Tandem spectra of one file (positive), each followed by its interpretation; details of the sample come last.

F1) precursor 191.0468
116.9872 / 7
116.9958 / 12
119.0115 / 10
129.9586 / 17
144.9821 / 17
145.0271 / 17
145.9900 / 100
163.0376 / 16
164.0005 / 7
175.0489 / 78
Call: Reads as metal adduct ion. Retention 3794 s.

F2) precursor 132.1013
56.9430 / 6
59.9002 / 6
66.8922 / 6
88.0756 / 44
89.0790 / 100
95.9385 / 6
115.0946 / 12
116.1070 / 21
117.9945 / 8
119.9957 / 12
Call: Ion C6H14NO2+, likely [M+H]+ of C6H13NO2; structure open. Much of the strong signal is not assigned to this ion. Retention 3864 s.

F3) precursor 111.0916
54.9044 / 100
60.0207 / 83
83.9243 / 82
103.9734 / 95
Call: The ion is C6H11N2+. Much of the strong signal is not assigned to this ion. Retention 4120 s.

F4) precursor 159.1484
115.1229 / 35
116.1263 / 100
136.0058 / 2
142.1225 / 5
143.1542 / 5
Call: Ion C8H19N2O+, likely [M+H]+ of C8H18N2O; structure open. Much of the strong signal is not assigned to this ion. Retention 3736 s.

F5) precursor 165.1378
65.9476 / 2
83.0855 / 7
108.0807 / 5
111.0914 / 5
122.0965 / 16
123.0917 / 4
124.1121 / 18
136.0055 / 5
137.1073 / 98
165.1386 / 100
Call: Ion formula probably C10H17N2+. Retention 3704 s.
Peaks:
- 165.1386: precursor
- 137.1073: C8H13N2+ (C2H4 lost)
- 124.1121: C8H14N+ (C2H3N lost)
- 123.0917: C7H11N2+ (C3H6 lost)
- 122.0965: C8H12N+ (C2H5N lost)
- 111.0914: C6H11N2+ (C4H6 lost)
- 108.0807: C7H10N+ (C3H7N lost)
- 83.0855: C6H11+ (C4H6N2 lost)
Possible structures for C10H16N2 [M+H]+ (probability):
- decanedinitrile, N#CCCCCCCCCC#N, p=0.09
- C1=C(C2=NCCCC2)CCCN1, p=0.08
- other, p=0.83

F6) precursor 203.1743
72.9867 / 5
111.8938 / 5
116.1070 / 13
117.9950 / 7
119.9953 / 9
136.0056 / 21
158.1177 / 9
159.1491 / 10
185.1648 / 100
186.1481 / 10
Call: Ion formula probably C10H23N2O2+. Retention 3911 s.
Peaks:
- 186.1481: C10H20NO2+ (NH3 lost)
- 185.1648: C10H21N2O+ (H2O lost)
- 159.1491: C8H19N2O+ (C2H4O lost)
- 158.1177: C8H16NO2+ (C2H7N lost)
- 116.1070: C6H14NO+ (C4H9NO lost)

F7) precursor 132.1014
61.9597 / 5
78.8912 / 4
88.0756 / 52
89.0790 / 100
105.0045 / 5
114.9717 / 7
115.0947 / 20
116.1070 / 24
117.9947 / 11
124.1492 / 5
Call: Ion C6H14NO2+, likely [M+H]+ of C6H13NO2; structure open. Much of the strong signal is not assigned to this ion. Retention 3896 s.

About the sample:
Source given for the study: environmental samples
Acquired on: LTQ Orbitrap Velos Pro
Study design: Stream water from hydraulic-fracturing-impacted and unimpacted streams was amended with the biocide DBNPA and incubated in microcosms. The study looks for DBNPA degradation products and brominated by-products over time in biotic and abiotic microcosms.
Treatment: DBNPA biocide
Time: day 7
Microcosm type: abiotic
Health: hydraulic fracturing unimpacted
Material: stream water
Setting: West Elk stream
Data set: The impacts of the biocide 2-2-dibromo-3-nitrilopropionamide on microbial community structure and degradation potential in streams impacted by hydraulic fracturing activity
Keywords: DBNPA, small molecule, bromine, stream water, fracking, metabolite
